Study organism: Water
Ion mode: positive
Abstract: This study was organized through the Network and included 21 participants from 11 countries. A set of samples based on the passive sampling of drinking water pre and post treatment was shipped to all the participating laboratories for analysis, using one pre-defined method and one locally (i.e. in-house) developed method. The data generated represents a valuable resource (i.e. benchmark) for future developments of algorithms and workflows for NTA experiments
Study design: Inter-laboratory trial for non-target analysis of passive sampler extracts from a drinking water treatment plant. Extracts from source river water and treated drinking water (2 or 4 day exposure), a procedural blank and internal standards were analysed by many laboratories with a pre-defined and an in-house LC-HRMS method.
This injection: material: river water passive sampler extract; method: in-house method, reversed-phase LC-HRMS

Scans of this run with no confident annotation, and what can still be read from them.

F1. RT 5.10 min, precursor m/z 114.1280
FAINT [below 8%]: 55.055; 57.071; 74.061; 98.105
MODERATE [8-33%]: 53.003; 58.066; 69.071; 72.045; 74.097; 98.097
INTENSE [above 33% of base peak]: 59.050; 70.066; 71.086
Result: Ion formula probably C7H16N+.
Peaks: 55.055 C4H7+; 57.071 C4H9+; 58.066 C3H8N+; 69.071 C5H9+; 70.066 C4H8N+; 71.086 C5H11+; 74.097 C4H12N+; 98.097 C6H12N+

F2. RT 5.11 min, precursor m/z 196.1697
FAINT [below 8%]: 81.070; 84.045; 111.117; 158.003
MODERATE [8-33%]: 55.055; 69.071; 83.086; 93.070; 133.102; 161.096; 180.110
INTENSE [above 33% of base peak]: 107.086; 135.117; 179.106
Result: Ion formula probably C12H22NO+.
Peaks: 55.055 C4H7+; 69.071 C5H9+; 81.070 C6H9+; 83.086 C6H11+; 84.045 C4H6NO+; 93.070 C7H9+; 107.086 C8H11+; 111.117 C8H15+; 133.102 C10H13+; 135.117 C10H15+

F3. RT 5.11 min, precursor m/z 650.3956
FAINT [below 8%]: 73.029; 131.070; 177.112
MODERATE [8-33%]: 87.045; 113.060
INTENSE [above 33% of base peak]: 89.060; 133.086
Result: Likely formula C28H56O15 ([M+NH4]+, ion C28H60NO15+).
Peaks: 73.029 C3H5O2+; 87.045 C4H7O2+; 89.060 C4H9O2+; 113.060 C6H9O2+; 131.070 C6H11O3+; 133.086 C6H13O3+; 177.112 C8H17O4+
Candidates, with the chance of each: COC(=O)CCOCCOCCOCCOCCOCCOCCOCCOCCOCCOCCOCCOCCO as [M+NH4]+: 24%; CC(=O)OCCOCCOCCOCCOCCOCCOCCOCCOCCOCCOCCOCCOCCO as [M+NH4]+: 9%; NOCCOCCOCCOCCOCCOCCOCCOCCOCCOCCOCCOCCOCCOCCO as [M+H]+: 7%; O=CCOCCOCCOCCOCCOCCOCCOCCOCCOCCOCCOCCOCCOCCO as [M+NH4]+ (in silico): 3%; something else: 57%

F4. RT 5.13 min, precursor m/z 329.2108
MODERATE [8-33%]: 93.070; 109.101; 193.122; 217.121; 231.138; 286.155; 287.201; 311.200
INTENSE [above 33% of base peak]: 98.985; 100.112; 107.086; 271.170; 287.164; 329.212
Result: Likely formula C21H28O3 ([M+H]+, ion C21H29O3+). Class: Benzopyrans.
Peaks: 93.070 C7H9+; 107.086 C8H11+; 109.101 C8H13+; 193.122 C12H17O2+; 231.138 C15H19O2+; 271.170 C18H23O2+; 287.164 C18H23O3+; 287.201 C19H27O2+; 329.212 C21H29O3+ precursor
Candidates for C21H28O3 [M+H]+, with the chance of each: CCCCCc1cc(O)c2c(c1)OC(C)(C)C1=C2C(=O)C(C)CC1: 8%; CCCCCc1cc(O)c2c(c1)OC(C)(C)C1=C2CC(C)CC1=O: 8%; something else: 84%

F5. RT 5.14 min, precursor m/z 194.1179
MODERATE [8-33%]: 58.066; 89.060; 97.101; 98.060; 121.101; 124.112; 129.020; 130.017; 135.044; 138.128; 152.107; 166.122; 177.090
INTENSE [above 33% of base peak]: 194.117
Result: Ion formula probably C11H16NO2+.
Peaks: 58.066 C3H8N+; 97.101 C7H13+; 98.060 C5H8NO+; 121.101 C9H13+; 124.112 C8H14N+; 135.044 C8H7O2+; 138.128 C9H16N+; 152.107 C9H14NO+; 166.122 C10H16NO+; 177.090 C11H13O2+; 194.117 C11H16NO2+ precursor

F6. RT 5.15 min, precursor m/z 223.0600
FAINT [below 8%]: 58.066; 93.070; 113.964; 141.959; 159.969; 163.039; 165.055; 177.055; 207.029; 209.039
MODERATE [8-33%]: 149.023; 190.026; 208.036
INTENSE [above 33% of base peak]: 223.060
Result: [M+H]+ of C11H10O5; a weak lead is Isofraxidin, COc1cc2ccc(=O)oc2c(OC)c1O or something close to it.
Peaks: 93.070 C7H9+; 149.023 C8H5O3+; 163.039 C9H7O3+; 165.055 C9H9O3+; 177.055 C10H9O3+; 190.026 C10H6O4+•; 207.029 C10H7O5+; 208.036 C10H8O5+•; 223.060 C11H11O5+ precursor

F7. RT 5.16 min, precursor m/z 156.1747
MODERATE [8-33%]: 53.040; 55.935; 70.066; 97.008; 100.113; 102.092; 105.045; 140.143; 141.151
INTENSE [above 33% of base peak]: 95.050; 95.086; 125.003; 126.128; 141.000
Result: Ion formula probably C10H22N+. Much of the strong signal is not assigned to this ion.

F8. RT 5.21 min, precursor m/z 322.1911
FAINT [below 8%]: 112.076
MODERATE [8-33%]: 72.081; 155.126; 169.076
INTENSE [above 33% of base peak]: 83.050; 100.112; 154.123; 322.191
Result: Ion formula probably C20H24N3O+.
Peaks: 72.081 C4H10N+; 83.050 C5H7O+; 100.112 C6H14N+; 112.076 C6H10NO+; 154.123 C9H16NO+; 169.076 C11H9N2+; 322.191 C20H24N3O+ precursor

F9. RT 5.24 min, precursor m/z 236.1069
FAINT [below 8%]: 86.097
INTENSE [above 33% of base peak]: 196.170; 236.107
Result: Ion formula C16H14NO+; adduct and structure open.

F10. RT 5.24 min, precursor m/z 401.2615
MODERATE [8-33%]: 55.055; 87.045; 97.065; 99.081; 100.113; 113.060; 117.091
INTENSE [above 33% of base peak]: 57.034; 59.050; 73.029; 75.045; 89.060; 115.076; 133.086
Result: Small ions: 133.086 C6H13O3+, 117.091 C6H13O2+, 115.076 C6H11O2+, 113.060 C6H9O2+, 100.113 C6H14N+, 99.081 C6H11O+, 97.065 C6H9O+. Formula: undetermined. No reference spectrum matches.

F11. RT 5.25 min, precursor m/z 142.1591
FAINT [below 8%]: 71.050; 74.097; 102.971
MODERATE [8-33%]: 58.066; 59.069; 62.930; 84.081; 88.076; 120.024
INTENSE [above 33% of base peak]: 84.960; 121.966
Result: Ion formula probably C9H20N+. This scan alone may not settle the call. Much of the strong signal is not assigned to this ion.

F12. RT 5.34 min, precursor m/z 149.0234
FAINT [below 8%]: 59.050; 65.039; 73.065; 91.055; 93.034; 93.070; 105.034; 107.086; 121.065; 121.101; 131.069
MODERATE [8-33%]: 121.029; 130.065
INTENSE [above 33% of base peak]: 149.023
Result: Ion formula probably C8H5O3+. May be an in-source fragment.

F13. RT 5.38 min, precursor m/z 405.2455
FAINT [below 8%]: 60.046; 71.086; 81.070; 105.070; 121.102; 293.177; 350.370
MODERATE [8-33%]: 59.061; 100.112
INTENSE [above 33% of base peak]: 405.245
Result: Ion formula C18H38NaO8+; adduct and structure open. This ion alone may not settle the call.

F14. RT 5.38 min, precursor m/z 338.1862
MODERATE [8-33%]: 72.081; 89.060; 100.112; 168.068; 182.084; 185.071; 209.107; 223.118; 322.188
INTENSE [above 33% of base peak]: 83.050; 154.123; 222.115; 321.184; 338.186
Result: Ion formula probably C20H24N3O2+.
Peaks: 72.081 C4H10N+; 83.050 C5H7O+; 100.112 C6H14N+; 154.123 C9H16NO+; 168.068 C11H8N2+•; 182.084 C12H10N2+•; 185.071 C11H9N2O+; 209.107 C14H13N2+; 222.115 C15H14N2+•; 321.184 C20H23N3O+•; 338.186 C20H24N3O2+ precursor

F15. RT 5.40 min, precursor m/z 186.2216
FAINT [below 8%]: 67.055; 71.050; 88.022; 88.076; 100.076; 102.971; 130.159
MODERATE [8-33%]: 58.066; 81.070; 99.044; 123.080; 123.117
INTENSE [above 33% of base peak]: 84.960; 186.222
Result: Ion formula probably C12H28N+. This spectrum alone may not be enough to confirm it.

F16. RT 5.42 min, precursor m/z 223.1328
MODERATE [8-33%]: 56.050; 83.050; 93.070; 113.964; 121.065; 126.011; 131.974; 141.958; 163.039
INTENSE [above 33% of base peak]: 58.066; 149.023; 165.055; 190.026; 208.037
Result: Likely formula C13H18O3 ([M+H]+, ion C13H19O3+).

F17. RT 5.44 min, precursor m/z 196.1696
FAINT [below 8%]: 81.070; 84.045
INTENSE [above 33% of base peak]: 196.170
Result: Ion formula C12H22NO+; adduct and structure open.
Peaks: 81.070 C6H9+; 84.045 C4H6NO+; 196.170 C12H22NO+ precursor
Candidates for C12H21NO [M+H]+, with the chance of each: N-prop-2-ynylnonanamide, C#CCNC(=O)CCCCCCCC: 7%; CCCCCC=CCC1CCC(=O)N1 (in silico): 3%; something else: 90%

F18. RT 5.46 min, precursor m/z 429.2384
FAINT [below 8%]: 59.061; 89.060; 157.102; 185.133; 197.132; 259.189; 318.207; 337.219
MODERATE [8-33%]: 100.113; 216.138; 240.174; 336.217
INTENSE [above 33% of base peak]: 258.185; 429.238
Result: Tentative formulas, best first: C24H33N2O5+ (75% of fragment height). Top candidate: [M+H]+ of C24H32N2O5. Under C24H33N2O5+: fragments: 336.217 C19H30NO4+, 318.207 C19H28NO3+, 258.185 C17H24NO+, 240.174 C17H22N+, 216.138 C14H18NO+, 197.132 C15H17+, 185.133 C14H17+, 157.102 C12H13+, 100.113 C6H14N+, 59.061 C2H7N2+. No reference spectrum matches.

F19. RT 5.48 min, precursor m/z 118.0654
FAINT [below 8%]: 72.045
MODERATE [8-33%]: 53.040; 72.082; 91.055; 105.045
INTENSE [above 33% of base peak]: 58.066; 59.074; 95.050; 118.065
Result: Ion formula probably C8H8N+. This spectrum alone may not be enough to confirm it.

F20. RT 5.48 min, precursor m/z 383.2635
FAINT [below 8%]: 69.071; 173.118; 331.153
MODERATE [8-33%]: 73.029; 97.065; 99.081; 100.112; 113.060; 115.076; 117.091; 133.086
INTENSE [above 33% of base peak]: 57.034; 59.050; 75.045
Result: Likely formula C18H38O8 ([M+H]+, ion C18H39O8+).
Peaks: 57.034 C3H5O+; 59.050 C3H7O+; 69.071 C5H9+; 73.029 C3H5O2+; 75.045 C3H7O2+; 97.065 C6H9O+; 99.081 C6H11O+; 113.060 C6H9O2+; 115.076 C6H11O2+; 117.091 C6H13O2+; 133.086 C6H13O3+; 173.118 C9H17O3+

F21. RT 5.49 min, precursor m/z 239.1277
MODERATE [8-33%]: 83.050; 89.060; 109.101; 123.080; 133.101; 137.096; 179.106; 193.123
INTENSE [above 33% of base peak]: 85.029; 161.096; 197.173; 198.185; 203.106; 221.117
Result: Likely formula C13H18O4 ([M+H]+, ion C13H19O4+).
Peaks: 83.050 C5H7O+; 85.029 C4H5O2+; 89.060 C4H9O2+; 109.101 C8H13+; 123.080 C8H11O+; 133.101 C10H13+; 137.096 C9H13O+; 161.096 C11H13O+; 179.106 C11H15O2+; 193.123 C12H17O2+; 203.106 C13H15O2+; 221.117 C13H17O3+

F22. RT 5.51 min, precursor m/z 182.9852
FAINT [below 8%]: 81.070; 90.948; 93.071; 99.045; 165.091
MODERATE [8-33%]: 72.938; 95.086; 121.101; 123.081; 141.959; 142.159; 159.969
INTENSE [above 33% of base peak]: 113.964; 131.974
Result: Reads as inorganic or metal-containing ion. This scan alone may not settle the call.

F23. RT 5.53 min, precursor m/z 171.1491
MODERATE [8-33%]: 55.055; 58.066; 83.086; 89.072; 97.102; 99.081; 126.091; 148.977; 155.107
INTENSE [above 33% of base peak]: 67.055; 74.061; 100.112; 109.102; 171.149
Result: Likely formula C9H18N2O ([M+H]+, ion C9H19N2O+).
Peaks: 55.055 C4H7+; 58.066 C3H8N+; 67.055 C5H7+; 74.061 C3H8NO+; 83.086 C6H11+; 89.072 C3H9N2O+; 97.102 C7H13+; 99.081 C6H11O+; 100.112 C6H14N+; 109.102 C8H13+; 126.091 C7H12NO+; 171.149 C9H19N2O+ precursor

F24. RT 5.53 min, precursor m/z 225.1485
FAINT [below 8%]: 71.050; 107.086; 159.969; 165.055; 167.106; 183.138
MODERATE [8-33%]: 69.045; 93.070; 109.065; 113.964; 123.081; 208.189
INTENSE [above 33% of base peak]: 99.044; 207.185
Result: Likely formula C13H20O3 ([M+H]+, ion C13H21O3+). Much of the strong signal is not assigned to this ion.

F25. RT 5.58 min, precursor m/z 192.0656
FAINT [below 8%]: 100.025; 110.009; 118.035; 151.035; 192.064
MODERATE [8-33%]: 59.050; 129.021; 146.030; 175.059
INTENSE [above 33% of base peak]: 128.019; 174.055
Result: Ion formula C10H10NO3+; adduct and structure open.

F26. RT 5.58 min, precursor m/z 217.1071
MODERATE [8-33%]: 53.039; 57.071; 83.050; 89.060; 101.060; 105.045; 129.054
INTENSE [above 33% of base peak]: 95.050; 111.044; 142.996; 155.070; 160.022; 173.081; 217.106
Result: Ion formula probably C10H17O5+.
Peaks: 53.039 C4H5+; 57.071 C4H9+; 83.050 C5H7O+; 89.060 C4H9O2+; 95.050 C6H7O+; 101.060 C5H9O2+; 111.044 C6H7O2+; 129.054 C6H9O3+; 155.070 C8H11O3+; 173.081 C8H13O4+; 217.106 C10H17O5+ precursor

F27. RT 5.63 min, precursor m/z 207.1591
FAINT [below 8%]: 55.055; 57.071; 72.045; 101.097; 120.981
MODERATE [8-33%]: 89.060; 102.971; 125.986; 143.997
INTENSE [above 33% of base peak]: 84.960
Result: Ion formula probably C10H23O4+. This spectrum alone may not be enough to confirm it. Much of the strong signal is not assigned to this ion.

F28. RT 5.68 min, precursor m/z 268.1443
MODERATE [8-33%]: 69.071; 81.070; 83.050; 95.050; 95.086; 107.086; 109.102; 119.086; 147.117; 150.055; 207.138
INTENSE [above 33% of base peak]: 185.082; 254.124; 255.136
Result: Ion formula C16H18N3O+; adduct and structure open. This scan alone may not settle the call.
Peaks: 69.071 C5H9+; 81.070 C6H9+; 83.050 C5H7O+; 95.050 C6H7O+; 95.086 C7H11+; 107.086 C8H11+; 109.102 C8H13+; 119.086 C9H11+; 147.117 C11H15+; 255.136 C15H17N3O+•
Candidates, with the chance of each: [7-(dimethylamino)phenoxazin-3-ylidene]-dimethylazanium, CN(C)c1ccc2nc3ccc(=[N+](C)C)cc-3oc2c1 as [M]+: 30%; COc1ccc(-c2ccc(NC3=NCCN3)cc2)cc1 as [M+H]+: 3%; something else: 67%

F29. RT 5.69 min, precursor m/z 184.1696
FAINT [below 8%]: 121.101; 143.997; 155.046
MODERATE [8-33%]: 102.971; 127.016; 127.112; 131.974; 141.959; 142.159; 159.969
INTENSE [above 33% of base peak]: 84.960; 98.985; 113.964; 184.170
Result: Ion formula probably C11H22NO+. This spectrum alone may not be enough to confirm it. Much of the strong signal is not assigned to this ion.
